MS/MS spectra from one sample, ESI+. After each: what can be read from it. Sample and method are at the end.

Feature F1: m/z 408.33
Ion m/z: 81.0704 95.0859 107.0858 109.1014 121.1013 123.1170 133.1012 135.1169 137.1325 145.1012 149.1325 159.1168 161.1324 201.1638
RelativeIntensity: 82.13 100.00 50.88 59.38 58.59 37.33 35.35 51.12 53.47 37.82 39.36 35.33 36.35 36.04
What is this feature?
Low-mass fragments fit 137.1325 C10H17+, 109.1014 C8H13+, 107.0858 C8H11+, 95.0859 C7H11+, 81.0704 C6H9+. Formula: undetermined. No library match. tR 6.0 min.

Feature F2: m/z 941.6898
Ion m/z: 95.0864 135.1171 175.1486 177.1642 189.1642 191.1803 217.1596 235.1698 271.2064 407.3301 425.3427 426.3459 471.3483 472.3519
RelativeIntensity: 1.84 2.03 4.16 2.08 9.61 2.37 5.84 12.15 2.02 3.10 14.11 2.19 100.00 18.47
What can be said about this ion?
Possibly a dimer of the ion at 471.3483. Formula: undetermined. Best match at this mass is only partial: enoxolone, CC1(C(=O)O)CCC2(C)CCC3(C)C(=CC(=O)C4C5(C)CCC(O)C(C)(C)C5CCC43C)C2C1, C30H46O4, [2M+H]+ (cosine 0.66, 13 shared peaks). tR 5.8 min.

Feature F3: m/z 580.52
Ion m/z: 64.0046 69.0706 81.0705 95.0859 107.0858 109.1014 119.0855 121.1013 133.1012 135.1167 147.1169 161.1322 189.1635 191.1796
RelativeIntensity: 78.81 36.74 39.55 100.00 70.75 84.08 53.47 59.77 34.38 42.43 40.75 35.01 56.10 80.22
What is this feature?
Low-mass fragments fit 119.0855 C9H11+, 109.1014 C8H13+, 107.0858 C8H11+, 95.0859 C7H11+, 81.0705 C6H9+, 69.0706 C5H9+. Formula: undetermined. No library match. tR 8.9 min.

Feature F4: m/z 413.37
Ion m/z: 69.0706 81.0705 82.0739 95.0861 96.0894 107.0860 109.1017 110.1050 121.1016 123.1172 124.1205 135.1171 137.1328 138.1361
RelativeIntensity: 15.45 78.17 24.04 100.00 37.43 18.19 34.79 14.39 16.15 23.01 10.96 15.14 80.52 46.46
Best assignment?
Low-mass fragments fit 137.1328 C10H17+, 109.1017 C8H13+, 107.0860 C8H11+, 95.0861 C7H11+, 81.0705 C6H9+, 69.0706 C5H9+. Formula: undetermined. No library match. tR 6.5 min.

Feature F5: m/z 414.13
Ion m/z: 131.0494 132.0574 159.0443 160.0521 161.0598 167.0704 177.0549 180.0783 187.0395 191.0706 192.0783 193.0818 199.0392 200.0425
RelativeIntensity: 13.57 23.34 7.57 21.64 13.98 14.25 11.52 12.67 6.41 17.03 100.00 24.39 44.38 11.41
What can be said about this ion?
Formula: undetermined. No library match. tR 7.8 min.

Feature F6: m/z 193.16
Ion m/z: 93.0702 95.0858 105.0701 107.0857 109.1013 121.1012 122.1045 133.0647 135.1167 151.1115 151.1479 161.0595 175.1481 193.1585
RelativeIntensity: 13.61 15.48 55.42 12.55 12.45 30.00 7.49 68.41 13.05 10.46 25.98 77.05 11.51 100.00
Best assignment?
Low-mass fragments fit 151.1479 C11H19+, 109.1013 C8H13+, 107.0857 C8H11+, 105.0701 C8H9+, 95.0858 C7H11+, 93.0702 C7H9+. Formula: undetermined. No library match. tR 8.0 min.

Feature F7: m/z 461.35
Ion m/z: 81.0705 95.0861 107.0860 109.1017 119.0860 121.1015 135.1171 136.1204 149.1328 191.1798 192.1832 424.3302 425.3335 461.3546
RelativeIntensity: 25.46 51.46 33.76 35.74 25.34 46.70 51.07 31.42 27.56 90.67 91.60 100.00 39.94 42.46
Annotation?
Low-mass fragments fit 119.0860 C9H11+, 109.1017 C8H13+, 107.0860 C8H11+, 95.0861 C7H11+, 81.0705 C6H9+. Formula: undetermined. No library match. tR 5.4 min.

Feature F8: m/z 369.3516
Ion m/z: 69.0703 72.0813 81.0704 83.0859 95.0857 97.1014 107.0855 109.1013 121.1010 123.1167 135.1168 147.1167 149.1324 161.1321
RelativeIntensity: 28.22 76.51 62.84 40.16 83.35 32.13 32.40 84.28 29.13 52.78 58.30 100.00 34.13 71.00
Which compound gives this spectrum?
Low-mass fragments fit 109.1013 C8H13+, 107.0855 C8H11+, 97.1014 C7H13+, 95.0857 C7H11+, 83.0859 C6H11+, 81.0704 C6H9+, 72.0813 C4H10N+, 69.0703 C5H9+. Formula: undetermined. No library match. tR 9.8 min.

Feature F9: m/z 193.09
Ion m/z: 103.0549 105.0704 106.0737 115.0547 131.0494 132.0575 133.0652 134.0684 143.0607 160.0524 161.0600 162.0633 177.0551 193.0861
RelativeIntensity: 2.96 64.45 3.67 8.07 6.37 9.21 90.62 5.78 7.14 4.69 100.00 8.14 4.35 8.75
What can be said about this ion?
Formula: undetermined. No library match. tR 7.8 min.

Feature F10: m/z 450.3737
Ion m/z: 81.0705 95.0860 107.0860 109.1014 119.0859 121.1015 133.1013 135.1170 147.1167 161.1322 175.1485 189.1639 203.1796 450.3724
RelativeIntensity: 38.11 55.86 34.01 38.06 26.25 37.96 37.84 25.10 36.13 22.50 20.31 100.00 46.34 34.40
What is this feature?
Low-mass fragments fit 119.0859 C9H11+, 109.1014 C8H13+, 107.0860 C8H11+, 95.0860 C7H11+, 81.0705 C6H9+. Formula: undetermined. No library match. tR 7.6 min.

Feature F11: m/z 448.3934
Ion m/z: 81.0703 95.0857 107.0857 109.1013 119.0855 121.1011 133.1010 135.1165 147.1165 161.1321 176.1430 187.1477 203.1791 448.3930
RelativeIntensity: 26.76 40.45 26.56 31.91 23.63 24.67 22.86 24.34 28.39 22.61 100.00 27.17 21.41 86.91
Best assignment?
Low-mass fragments fit 119.0855 C9H11+, 109.1013 C8H13+, 107.0857 C8H11+, 95.0857 C7H11+, 81.0703 C6H9+. Formula: undetermined. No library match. tR 7.9 min.

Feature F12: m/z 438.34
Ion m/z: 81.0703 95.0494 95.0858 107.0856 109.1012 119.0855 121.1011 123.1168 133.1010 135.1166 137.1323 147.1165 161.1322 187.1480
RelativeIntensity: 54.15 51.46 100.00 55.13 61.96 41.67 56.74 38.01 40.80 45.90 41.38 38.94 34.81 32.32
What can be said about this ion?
Low-mass fragments fit 137.1323 C10H17+, 119.0855 C9H11+, 109.1012 C8H13+, 107.0856 C8H11+, 95.0858 C7H11+, 95.0494 C6H7O+, 81.0703 C6H9+. Formula: undetermined. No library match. tR 6.2 min.

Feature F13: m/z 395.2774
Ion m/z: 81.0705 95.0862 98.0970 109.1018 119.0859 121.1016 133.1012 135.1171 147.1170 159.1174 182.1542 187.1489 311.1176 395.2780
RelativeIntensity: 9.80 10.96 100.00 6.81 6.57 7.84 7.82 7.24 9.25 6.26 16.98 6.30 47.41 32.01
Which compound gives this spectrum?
Low-mass fragments fit 119.0859 C9H11+, 109.1018 C8H13+, 98.0970 C6H12N+, 95.0862 C7H11+, 81.0705 C6H9+. Formula: undetermined. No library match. tR 5.8 min.

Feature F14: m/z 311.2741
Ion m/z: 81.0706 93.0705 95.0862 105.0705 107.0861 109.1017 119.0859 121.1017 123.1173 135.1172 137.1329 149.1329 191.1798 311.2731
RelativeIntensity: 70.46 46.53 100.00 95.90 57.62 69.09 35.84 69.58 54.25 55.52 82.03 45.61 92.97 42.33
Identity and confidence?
Low-mass fragments fit 137.1329 C10H17+, 119.0859 C9H11+, 109.1017 C8H13+, 107.0861 C8H11+, 105.0705 C8H9+, 95.0862 C7H11+, 93.0705 C7H9+, 81.0706 C6H9+. Formula: undetermined. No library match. tR 5.4 min.

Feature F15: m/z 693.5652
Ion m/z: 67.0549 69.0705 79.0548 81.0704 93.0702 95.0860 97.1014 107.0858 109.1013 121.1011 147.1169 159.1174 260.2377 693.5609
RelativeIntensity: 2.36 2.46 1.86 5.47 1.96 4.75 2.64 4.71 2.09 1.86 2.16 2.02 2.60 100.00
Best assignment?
Low-mass fragments fit 109.1013 C8H13+, 107.0858 C8H11+, 97.1014 C7H13+, 95.0860 C7H11+, 93.0702 C7H9+, 81.0704 C6H9+, 79.0548 C6H7+, 69.0705 C5H9+, 67.0549 C5H7+. Formula: undetermined. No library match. tR 8.7 min.

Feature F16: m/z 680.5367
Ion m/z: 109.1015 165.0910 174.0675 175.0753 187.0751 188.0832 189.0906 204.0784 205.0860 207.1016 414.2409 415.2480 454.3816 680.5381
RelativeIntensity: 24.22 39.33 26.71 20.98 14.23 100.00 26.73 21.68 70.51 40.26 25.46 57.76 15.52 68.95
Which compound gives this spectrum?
Low-mass fragments fit 109.1015 C8H13+. Formula: undetermined. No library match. tR 9.2 min.

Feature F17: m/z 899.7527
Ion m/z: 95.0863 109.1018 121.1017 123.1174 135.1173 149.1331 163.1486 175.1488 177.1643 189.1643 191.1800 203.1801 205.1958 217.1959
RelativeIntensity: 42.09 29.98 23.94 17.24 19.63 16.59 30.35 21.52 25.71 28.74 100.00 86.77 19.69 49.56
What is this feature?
Low-mass fragments fit 163.1486 C12H19+, 109.1018 C8H13+, 95.0863 C7H11+. Formula: undetermined. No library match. tR 7.0 min.

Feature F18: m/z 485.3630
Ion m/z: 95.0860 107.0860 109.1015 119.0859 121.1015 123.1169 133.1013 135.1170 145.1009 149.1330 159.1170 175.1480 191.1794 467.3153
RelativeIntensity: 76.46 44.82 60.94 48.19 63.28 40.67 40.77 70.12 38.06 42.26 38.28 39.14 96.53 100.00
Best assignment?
Low-mass fragments fit 119.0859 C9H11+, 109.1015 C8H13+, 107.0860 C8H11+, 95.0860 C7H11+. Formula: undetermined. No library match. tR 5.9 min.

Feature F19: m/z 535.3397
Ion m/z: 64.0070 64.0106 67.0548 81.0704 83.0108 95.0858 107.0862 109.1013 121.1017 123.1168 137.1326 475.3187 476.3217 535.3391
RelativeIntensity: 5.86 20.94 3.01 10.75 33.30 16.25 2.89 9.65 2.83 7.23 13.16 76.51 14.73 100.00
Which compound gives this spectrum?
Low-mass fragments fit 137.1326 C10H17+, 109.1013 C8H13+, 95.0858 C7H11+, 81.0704 C6H9+. Formula: undetermined. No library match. tR 6.8 min.

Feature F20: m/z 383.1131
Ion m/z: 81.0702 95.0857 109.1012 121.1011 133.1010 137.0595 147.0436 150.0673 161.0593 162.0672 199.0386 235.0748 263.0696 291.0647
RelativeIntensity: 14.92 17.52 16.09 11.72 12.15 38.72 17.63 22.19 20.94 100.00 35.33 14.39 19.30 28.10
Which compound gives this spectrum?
Low-mass fragments fit 109.1012 C8H13+, 95.0857 C7H11+, 81.0702 C6H9+. Formula: undetermined. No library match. tR 7.9 min.

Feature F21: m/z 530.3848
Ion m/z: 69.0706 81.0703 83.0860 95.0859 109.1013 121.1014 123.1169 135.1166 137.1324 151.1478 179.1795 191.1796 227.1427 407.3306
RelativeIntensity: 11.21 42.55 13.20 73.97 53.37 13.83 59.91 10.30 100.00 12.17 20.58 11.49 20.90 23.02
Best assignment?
Low-mass fragments fit 151.1478 C11H19+, 137.1324 C10H17+, 109.1013 C8H13+, 95.0859 C7H11+, 83.0860 C6H11+, 81.0703 C6H9+, 69.0706 C5H9+. Formula: undetermined. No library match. tR 6.8 min.

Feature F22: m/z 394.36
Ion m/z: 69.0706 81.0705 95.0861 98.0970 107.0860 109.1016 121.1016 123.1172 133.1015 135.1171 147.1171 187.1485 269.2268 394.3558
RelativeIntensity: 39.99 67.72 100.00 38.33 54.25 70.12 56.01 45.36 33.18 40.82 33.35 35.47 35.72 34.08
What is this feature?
Low-mass fragments fit 109.1016 C8H13+, 107.0860 C8H11+, 98.0970 C6H12N+, 95.0861 C7H11+, 81.0705 C6H9+, 69.0706 C5H9+. Formula: undetermined. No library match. tR 6.5 min.

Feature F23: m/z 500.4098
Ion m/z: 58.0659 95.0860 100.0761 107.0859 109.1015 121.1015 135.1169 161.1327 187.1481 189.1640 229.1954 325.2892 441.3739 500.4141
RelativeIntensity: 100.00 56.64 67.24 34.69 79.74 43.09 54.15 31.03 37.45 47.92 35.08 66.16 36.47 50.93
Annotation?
Low-mass fragments fit 109.1015 C8H13+, 107.0859 C8H11+, 100.0761 C5H10NO+, 95.0860 C7H11+, 58.0659 C3H8N+. Formula: undetermined. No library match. tR 6.9 min.

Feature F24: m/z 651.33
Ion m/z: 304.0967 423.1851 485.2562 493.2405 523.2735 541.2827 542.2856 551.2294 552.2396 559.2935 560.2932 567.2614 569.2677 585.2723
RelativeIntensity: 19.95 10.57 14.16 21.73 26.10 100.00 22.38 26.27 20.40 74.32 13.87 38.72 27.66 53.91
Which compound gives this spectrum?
Formula: undetermined. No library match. tR 6.8 min.

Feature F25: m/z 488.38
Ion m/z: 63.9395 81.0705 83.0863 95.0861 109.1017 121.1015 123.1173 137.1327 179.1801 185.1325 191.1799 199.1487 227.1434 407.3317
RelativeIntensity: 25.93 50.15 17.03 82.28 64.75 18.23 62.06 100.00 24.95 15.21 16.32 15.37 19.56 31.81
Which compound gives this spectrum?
Low-mass fragments fit 137.1327 C10H17+, 109.1017 C8H13+, 95.0861 C7H11+, 83.0863 C6H11+, 81.0705 C6H9+. Formula: undetermined. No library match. tR 5.7 min.

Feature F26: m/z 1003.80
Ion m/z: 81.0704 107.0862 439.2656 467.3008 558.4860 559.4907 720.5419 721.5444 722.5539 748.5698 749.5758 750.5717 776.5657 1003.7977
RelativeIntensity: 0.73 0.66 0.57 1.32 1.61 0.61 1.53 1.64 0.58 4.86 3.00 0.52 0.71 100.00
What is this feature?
Low-mass fragments fit 107.0862 C8H11+, 81.0704 C6H9+. Formula: undetermined. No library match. tR 10.4 min.

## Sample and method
Sample origin: Euphorbiaceae
MS platform: Q-Exactive Plus
Preparation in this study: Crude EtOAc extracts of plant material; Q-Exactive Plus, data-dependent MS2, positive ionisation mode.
This injection: material: plant crude extract; extract: ethyl acetate; method: Q-Exactive Plus, ddMS2, positive mode; setting: New Caledonia
Dataset: New Caledonian Euphorbiaceae part1
MassIVE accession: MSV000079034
